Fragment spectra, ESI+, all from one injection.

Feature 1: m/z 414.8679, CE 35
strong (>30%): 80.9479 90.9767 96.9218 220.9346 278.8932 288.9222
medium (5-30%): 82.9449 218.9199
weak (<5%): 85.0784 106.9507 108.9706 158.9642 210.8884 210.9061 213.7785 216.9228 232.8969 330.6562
Likely inorganic or metal-containing ion. (p = 0.80). Eluted at 0.8 min.

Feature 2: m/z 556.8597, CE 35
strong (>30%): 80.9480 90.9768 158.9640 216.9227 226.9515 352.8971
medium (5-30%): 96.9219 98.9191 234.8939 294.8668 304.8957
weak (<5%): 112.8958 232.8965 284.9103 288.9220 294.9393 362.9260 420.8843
Likely inorganic or metal-containing ion. (p = 0.80). Eluted at 0.8 min.

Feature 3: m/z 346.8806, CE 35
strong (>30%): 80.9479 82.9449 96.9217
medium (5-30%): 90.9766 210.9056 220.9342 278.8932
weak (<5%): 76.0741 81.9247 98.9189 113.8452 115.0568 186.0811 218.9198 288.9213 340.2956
Likely inorganic or metal-containing ion. (p = 0.80). Eluted at 0.8 min.

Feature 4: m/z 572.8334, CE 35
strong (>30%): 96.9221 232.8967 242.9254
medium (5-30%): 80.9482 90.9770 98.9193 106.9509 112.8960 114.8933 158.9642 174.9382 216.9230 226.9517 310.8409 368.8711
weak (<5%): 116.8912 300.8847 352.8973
Likely inorganic or metal-containing ion. (p = 0.80). Eluted at 0.8 min.

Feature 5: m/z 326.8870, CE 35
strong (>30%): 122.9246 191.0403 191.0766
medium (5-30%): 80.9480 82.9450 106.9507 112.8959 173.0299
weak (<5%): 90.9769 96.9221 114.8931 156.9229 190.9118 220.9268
Likely inorganic or metal-containing ion. (p = 0.80) The spectrum may be mixed. Eluted at 0.9 min.

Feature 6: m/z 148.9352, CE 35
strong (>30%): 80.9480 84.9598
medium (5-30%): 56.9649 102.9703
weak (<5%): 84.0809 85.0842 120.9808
Likely inorganic or metal-containing ion. (p = 0.80). Eluted at 0.9 min.

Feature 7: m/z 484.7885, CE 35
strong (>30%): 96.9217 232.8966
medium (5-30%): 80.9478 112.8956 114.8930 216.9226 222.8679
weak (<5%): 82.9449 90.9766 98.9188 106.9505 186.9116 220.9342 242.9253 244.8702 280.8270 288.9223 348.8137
Likely inorganic or metal-containing ion. (p = 0.80). Eluted at 0.9 min.

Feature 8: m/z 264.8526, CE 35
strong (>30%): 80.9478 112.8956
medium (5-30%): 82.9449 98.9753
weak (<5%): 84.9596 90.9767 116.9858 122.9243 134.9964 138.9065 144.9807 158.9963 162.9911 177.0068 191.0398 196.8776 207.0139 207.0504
Likely inorganic or metal-containing ion. (p = 0.65) The spectrum may be mixed. Eluted at 0.9 min.

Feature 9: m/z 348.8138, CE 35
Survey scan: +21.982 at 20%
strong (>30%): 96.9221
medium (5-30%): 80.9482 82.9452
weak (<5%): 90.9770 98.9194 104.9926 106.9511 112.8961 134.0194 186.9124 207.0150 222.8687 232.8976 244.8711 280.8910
Likely inorganic or metal-containing ion. (p = 0.80). Eluted at 0.9 min.

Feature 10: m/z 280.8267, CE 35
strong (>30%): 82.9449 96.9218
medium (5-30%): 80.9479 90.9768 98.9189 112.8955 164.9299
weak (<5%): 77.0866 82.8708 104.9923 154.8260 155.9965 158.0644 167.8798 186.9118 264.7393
Likely inorganic or metal-containing ion. (p = 0.65). Eluted at 0.9 min.

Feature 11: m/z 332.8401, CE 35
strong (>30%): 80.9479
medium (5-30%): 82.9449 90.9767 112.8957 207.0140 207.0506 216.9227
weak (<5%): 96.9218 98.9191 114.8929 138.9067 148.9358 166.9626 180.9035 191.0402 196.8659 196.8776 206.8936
Likely inorganic or metal-containing ion. (p = 0.80) The spectrum may be mixed. Eluted at 0.9 min.

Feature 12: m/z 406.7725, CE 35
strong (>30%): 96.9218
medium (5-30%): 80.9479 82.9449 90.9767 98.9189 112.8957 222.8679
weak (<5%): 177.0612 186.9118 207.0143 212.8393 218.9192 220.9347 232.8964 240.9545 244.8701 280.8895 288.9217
Likely inorganic or metal-containing ion. (p = 0.80). Eluted at 0.9 min.

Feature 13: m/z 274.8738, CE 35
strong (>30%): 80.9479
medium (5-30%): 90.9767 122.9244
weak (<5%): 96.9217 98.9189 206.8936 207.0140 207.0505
Likely inorganic or metal-containing ion. (p = 0.80) The spectrum may be mixed. Eluted at 0.9 min.

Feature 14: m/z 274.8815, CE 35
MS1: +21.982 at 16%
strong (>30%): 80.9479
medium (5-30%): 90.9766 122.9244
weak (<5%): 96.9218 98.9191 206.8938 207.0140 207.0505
Likely inorganic or metal-containing ion. (p = 0.80). Eluted at 0.9 min.

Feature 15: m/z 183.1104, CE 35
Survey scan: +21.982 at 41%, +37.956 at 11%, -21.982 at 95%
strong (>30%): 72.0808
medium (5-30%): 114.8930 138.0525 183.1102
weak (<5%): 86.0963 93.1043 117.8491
C7H16N2NaO2+; most likely C7H16N2O2 as [M+Na]+. No structure assigned. This ion alone may not settle the call. (p = 0.71). Eluted at 0.9 min.
Fragment ions: 72.0808 C4H10N+ | 138.0525 C5H9NNaO2+ loss of C2H7N | 183.1102 C7H16N2NaO2+ (precursor)

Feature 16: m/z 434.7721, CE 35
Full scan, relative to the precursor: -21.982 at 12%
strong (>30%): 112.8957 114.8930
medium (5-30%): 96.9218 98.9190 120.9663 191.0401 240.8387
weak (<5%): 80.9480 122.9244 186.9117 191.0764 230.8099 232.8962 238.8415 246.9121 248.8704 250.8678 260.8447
Likely inorganic or metal-containing ion. (p = 0.80). Eluted at 0.9 min.

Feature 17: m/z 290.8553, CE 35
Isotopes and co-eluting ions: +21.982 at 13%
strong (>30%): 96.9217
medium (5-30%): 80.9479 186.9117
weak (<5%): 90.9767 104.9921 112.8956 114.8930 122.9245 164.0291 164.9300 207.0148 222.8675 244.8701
Likely inorganic or metal-containing ion. (p = 0.80). Eluted at 0.9 min.

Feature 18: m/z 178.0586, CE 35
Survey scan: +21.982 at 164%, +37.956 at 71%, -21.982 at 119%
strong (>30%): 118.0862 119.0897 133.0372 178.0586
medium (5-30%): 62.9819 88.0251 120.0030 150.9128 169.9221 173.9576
Likely histidine, NC(Cc1c[nH]cn1)C(=O)O (C6H9N3O2, [M+Na]+). Eluted at 0.9 min.

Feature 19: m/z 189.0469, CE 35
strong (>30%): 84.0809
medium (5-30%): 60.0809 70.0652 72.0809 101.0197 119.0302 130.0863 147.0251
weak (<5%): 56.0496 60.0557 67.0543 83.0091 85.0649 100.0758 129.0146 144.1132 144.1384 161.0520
No annotation. The spectrum may be mixed. Eluted at 0.9 min.

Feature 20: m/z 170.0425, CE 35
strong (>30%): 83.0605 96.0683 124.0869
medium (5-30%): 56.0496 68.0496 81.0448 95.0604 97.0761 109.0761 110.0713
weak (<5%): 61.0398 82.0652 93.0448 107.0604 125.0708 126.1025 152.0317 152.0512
Ion formula C5H9NNaO4+; adduct and structure open. This ion alone may not settle the call. Some main peaks are unassigned, so the spectrum may be mixed. The spectrum may be mixed. Eluted at 0.9 min.

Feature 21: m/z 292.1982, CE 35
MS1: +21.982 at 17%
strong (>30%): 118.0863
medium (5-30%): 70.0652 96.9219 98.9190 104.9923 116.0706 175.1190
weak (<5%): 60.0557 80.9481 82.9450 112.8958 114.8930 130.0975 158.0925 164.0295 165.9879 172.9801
Fragments with one fitting formula: 118.0863 C5H12NO2+, 116.0706 C5H10NO2+, 70.0652 C4H8N+. Eluted at 0.9 min.

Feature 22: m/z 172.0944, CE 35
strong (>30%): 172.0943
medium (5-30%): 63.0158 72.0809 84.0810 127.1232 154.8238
Ion formula C6H15NNaO3+; adduct and structure open. This ion alone may not settle the call. Eluted at 1.0 min.

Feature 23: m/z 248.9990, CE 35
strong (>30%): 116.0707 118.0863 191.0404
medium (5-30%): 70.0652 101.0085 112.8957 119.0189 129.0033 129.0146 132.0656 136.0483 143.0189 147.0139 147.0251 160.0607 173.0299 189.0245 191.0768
Not annotated. The spectrum may be mixed. Eluted at 1.0 min.

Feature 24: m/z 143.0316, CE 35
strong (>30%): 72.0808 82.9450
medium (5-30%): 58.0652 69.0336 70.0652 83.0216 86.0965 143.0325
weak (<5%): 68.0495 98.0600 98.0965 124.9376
Not annotated. The spectrum may be mixed. Eluted at 1.0 min.

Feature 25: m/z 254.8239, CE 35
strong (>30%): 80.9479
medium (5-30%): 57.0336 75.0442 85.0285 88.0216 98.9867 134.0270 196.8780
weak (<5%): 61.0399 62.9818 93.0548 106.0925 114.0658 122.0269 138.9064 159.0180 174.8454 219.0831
No annotation. Eluted at 1.0 min.

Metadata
MS platform: Thermo Orbitrap ID-X tribrid
Run type: pooled QC
Run details: material: Blood (plasma); chromatography: Reversed phase; Thermo Accucore C18 (100 2.1mm, 2.6um)
Study: Metabolomics of COVID patients
Repository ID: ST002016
